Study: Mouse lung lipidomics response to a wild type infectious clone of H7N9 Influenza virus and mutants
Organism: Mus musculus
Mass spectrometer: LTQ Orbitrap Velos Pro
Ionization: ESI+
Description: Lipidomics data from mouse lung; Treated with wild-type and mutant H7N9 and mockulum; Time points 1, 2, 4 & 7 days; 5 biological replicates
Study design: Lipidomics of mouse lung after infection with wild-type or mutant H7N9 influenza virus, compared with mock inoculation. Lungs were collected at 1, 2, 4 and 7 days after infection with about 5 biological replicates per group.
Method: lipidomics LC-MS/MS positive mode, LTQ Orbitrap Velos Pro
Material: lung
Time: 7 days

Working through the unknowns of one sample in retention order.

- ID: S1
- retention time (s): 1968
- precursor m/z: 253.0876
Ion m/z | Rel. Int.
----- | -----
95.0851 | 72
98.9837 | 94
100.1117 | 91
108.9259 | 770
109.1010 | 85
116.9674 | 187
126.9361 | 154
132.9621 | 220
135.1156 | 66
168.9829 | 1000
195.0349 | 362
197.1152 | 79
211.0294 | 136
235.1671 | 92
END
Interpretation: Fragments with one fitting formula: 135.1156 C10H15+, 109.1010 C8H13+, 95.0851 C7H11+.

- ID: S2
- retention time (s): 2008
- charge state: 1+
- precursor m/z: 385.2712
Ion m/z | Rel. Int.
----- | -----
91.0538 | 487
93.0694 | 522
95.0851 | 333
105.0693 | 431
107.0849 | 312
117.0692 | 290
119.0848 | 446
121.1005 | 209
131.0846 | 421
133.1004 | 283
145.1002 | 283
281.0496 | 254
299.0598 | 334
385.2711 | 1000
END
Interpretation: Fragments with one fitting formula: 145.1002 C11H13+, 133.1004 C10H13+, 131.0846 C10H11+, 121.1005 C9H13+, 119.0848 C9H11+, 117.0692 C9H9+, 107.0849 C8H11+, 105.0693 C8H9+, 95.0851 C7H11+, 93.0694 C7H9+, 91.0538 C7H7+. Often a marker: 91.0538 (benzyl or tropylium); isomers are possible. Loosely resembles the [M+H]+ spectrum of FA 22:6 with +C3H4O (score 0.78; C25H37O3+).

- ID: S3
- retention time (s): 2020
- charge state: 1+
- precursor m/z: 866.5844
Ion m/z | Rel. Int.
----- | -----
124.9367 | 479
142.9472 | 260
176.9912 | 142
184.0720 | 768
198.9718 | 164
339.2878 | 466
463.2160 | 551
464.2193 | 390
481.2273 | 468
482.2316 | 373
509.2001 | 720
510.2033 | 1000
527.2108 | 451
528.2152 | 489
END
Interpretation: Best ion formula, uncertain: C48H85NO10P+.

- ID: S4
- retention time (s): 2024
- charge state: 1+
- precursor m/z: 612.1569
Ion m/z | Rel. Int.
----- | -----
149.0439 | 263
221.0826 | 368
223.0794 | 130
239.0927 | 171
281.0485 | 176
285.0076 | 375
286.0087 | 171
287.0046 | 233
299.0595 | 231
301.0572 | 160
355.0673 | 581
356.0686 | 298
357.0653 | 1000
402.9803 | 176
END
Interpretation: Fragments with one fitting formula: 149.0439 C5H9O5+.

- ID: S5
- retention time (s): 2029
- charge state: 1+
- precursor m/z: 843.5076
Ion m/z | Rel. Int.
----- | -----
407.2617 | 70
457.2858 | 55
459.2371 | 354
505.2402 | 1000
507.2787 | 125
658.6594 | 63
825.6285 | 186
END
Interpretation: Best ion formula, uncertain: C46H77NaO10P+. This scan alone may not settle the call.

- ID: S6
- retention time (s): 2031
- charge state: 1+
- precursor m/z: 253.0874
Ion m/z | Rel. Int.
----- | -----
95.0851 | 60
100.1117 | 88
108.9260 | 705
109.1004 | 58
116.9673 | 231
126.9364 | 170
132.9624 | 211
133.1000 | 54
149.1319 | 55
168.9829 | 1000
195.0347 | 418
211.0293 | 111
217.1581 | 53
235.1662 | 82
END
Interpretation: Fragments with one fitting formula: 149.1319 C11H17+, 133.1000 C10H13+, 109.1004 C8H13+, 95.0851 C7H11+.

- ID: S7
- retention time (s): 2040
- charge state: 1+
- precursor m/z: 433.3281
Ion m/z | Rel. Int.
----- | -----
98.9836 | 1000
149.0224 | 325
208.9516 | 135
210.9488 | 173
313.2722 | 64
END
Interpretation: Best ion formula, uncertain: C27H45O4+. Much of the strong signal is not assigned to this ion.

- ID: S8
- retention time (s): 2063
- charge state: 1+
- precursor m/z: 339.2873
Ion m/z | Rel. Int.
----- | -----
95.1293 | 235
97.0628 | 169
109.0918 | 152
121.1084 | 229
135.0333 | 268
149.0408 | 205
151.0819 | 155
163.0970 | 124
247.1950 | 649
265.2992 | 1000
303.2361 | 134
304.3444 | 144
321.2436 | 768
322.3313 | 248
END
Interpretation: Composition C21H39O3+; not identified further. This scan alone may not settle the call. Much of the strong signal is not assigned to this ion.

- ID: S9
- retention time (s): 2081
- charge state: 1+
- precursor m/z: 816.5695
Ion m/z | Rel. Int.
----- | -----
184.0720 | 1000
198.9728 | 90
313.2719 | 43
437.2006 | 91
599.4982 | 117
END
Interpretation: Probably PS 38:2, C44H82NO10P, as [M+H]+. (p = 0.89).
Peak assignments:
- 599.4982 C39H67O4+
- 313.2719 C19H37O3+
- 184.0720 C5H15NO4P+

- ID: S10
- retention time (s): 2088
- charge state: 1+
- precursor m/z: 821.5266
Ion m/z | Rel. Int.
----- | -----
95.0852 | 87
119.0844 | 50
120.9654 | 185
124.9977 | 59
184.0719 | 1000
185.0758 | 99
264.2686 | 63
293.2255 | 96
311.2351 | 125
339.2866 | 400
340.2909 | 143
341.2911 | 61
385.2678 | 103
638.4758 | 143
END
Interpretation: Fragments with one fitting formula: 119.0844 C9H11+, 95.0852 C7H11+.

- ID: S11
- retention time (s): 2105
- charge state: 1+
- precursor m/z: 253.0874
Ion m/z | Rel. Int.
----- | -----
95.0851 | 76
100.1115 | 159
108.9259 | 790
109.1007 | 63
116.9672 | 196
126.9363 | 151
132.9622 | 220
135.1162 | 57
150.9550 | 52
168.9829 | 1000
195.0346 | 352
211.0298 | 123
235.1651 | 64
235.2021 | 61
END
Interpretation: Fragments with one fitting formula: 135.1162 C10H15+, 109.1007 C8H13+, 95.0851 C7H11+.

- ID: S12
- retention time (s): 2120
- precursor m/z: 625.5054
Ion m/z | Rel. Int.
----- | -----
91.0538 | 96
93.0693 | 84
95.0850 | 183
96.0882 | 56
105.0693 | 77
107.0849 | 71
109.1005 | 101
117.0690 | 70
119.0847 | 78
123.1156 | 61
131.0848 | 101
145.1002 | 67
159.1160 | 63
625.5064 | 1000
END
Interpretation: Fragments with one fitting formula: 159.1160 C12H15+, 145.1002 C11H13+, 131.0848 C10H11+, 123.1156 C9H15+, 119.0847 C9H11+, 117.0690 C9H9+, 109.1005 C8H13+, 107.0849 C8H11+, 105.0693 C8H9+, 95.0850 C7H11+, 93.0693 C7H9+, 91.0538 C7H7+. Often a marker: 91.0538 (benzyl or tropylium); isomers are possible.

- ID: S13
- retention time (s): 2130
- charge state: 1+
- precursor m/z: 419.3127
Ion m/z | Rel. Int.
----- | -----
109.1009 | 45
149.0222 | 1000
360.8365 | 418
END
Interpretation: Ion C26H43O4+, likely [M+H]+ of C26H42O4; structure open. (p = 0.86).
Peak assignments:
- 149.0222 C8H5O3+
- 109.1009 C8H13+
Chance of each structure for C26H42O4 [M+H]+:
- Diisononyl phthalate, CC(C)CCCCCCOC(=O)c1ccccc1C(=O)OCCCCCCC(C)C: 30%
- Octyl decyl phthalate, CCCCCCCCCCOC(=O)c1ccccc1C(=O)OCCCCCCCC: 4%
- not listed: 66%

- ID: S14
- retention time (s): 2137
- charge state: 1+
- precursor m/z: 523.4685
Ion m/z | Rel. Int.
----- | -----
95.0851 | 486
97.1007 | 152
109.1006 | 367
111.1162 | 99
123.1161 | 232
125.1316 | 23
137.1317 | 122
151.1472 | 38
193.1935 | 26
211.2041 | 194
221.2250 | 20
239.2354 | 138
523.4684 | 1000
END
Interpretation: Best ion formula, uncertain: C33H63O4+.
Peak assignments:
- 523.4684 C33H63O4+ (precursor)
- 239.2354 C16H31O+
- 221.2250 C16H29+
- 211.2041 C14H27O+
- 193.1935 C14H25+
- 151.1472 C11H19+
- 137.1317 C10H17+
- 125.1316 C9H17+
- 123.1161 C9H15+
- 111.1162 C8H15+
- 109.1006 C8H13+
- 97.1007 C7H13+
- 95.0851 C7H11+

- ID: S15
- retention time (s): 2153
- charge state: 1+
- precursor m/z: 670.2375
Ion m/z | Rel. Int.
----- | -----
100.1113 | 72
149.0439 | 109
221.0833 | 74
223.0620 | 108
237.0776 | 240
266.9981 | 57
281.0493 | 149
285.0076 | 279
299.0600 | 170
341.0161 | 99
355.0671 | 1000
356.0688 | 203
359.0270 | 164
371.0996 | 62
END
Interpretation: Fragments with one fitting formula: 149.0439 C5H9O5+, 100.1113 C6H14N+.

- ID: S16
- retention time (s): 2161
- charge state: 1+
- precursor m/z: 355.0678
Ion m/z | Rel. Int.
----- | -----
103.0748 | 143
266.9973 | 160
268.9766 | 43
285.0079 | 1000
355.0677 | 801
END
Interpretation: Likely siloxane background ion. (p = 0.95)

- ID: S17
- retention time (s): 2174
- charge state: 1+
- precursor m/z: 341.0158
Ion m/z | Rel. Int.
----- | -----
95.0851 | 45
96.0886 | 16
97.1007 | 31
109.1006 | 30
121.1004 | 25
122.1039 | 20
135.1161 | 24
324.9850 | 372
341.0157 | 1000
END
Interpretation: Fragments with one fitting formula: 135.1161 C10H15+, 121.1004 C9H13+, 109.1006 C8H13+, 97.1007 C7H13+, 95.0851 C7H11+. Formula candidates: C10H15O9P2+ 0.25.

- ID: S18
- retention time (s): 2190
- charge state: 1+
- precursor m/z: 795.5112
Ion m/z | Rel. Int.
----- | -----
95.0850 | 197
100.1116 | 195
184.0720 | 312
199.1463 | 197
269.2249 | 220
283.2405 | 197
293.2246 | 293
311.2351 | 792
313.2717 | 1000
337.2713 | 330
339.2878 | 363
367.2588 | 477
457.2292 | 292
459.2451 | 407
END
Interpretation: Fragments with one fitting formula: 100.1116 C6H14N+, 95.0850 C7H11+.

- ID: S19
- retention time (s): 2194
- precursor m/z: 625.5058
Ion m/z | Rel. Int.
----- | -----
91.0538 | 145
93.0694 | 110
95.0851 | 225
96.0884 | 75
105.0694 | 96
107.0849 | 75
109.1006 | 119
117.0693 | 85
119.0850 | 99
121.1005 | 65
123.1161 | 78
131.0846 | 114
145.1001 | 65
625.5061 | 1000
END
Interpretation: Fragments with one fitting formula: 145.1001 C11H13+, 131.0846 C10H11+, 123.1161 C9H15+, 121.1005 C9H13+, 119.0850 C9H11+, 117.0693 C9H9+, 109.1006 C8H13+, 107.0849 C8H11+, 105.0694 C8H9+, 95.0851 C7H11+, 93.0694 C7H9+, 91.0538 C7H7+. Often a marker: 91.0538 (benzyl or tropylium); isomers are possible.

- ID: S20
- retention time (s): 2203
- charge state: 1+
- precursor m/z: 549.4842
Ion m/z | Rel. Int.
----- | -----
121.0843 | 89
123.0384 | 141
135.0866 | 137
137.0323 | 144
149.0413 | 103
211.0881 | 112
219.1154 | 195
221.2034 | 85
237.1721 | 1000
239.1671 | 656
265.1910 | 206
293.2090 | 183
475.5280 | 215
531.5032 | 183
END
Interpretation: Composition C35H65O4+; not identified further. This scan alone may not settle the call.

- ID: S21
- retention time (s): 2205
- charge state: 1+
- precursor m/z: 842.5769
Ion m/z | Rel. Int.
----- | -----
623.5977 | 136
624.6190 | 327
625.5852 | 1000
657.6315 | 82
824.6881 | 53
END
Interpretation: Best ion formula, uncertain: C46H83NO10P+. The selected precursor is its M+2 isotope peak.

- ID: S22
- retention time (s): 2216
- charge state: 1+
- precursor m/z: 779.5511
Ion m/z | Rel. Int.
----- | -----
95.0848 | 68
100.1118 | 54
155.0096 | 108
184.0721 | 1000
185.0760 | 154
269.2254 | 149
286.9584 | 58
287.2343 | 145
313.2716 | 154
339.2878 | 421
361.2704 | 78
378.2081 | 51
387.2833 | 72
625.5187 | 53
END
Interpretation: Fragments with one fitting formula: 100.1118 C6H14N+, 95.0848 C7H11+.

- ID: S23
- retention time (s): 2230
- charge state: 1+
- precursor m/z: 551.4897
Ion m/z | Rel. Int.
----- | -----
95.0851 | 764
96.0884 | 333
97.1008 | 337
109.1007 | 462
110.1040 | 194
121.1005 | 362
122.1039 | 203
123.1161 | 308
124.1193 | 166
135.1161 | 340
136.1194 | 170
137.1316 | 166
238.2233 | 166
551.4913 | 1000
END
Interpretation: Fragments with one fitting formula: 137.1316 C10H17+, 135.1161 C10H15+, 123.1161 C9H15+, 121.1005 C9H13+, 109.1007 C8H13+, 97.1008 C7H13+, 95.0851 C7H11+. Formula candidates: C37H63N2O+ 0.12.

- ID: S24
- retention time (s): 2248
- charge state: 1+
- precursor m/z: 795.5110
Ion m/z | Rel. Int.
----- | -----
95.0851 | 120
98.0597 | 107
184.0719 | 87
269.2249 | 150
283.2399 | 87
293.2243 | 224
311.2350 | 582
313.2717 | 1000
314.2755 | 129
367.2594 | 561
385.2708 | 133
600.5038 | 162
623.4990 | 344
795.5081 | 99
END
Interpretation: Ion C44H76O10P+, likely [M+H-H2O]+ of C44H77O11P; structure open. Class: Glycerophospholipids. (p = 0.94).
Peak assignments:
- 795.5081 C44H76O10P+ (precursor)
- 367.2594 C18H40O5P+
- 313.2717 C19H37O3+
- 311.2350 C22H31O+
- 293.2243 C22H29+
- 283.2399 C21H31+
- 269.2249 C20H29+
- 95.0851 C7H11+

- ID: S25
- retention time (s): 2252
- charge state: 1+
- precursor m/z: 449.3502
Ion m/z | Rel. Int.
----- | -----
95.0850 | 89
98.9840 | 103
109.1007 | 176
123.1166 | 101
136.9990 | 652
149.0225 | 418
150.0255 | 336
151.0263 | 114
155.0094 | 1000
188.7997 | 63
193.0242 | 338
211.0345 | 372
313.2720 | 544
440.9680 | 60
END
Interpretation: Fragments with one fitting formula: 123.1166 C9H15+, 109.1007 C8H13+, 95.0850 C7H11+.

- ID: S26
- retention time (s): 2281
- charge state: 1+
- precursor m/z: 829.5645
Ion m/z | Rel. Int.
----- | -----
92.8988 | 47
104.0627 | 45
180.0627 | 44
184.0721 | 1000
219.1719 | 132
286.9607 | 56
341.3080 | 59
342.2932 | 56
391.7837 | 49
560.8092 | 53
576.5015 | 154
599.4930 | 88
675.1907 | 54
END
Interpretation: Ion C44H82N2O10P+, likely [M+NH4]+ of C44H78NO10P; structure open. Class: Glycerophospholipids. (p = 0.75).
Peak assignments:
- 184.0721 C5H15NO4P+

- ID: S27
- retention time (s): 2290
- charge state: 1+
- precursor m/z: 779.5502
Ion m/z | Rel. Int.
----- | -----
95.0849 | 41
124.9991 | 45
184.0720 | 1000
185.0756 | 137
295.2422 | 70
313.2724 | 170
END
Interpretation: Ion C40H80N2O10P+, likely [M+NH4]+ of C40H76NO10P; structure open. (p = 0.73).
Peak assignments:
- 313.2724 C19H37O3+
- 184.0720 C5H15NO4P+
- 124.9991 C2H6O4P+
- 95.0849 C7H11+

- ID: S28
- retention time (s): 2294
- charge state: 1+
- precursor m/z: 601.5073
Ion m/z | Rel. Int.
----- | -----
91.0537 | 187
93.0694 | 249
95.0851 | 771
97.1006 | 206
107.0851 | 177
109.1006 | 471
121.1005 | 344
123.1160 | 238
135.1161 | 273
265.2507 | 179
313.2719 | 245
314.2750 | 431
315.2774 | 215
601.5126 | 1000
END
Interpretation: Fragments with one fitting formula: 135.1161 C10H15+, 123.1160 C9H15+, 121.1005 C9H13+, 109.1006 C8H13+, 107.0851 C8H11+, 97.1006 C7H13+, 95.0851 C7H11+, 93.0694 C7H9+, 91.0537 C7H7+. Often a marker: 91.0537 (benzyl or tropylium); isomers are possible.

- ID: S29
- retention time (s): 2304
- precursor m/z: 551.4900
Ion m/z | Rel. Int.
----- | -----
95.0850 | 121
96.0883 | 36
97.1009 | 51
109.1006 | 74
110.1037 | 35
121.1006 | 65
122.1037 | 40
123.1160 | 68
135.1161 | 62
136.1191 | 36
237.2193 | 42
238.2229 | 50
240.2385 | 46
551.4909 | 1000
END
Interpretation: Fragments with one fitting formula: 135.1161 C10H15+, 123.1160 C9H15+, 121.1006 C9H13+, 109.1006 C8H13+, 97.1009 C7H13+, 95.0850 C7H11+. Formula candidates: C37H63N2O+ 0.12.
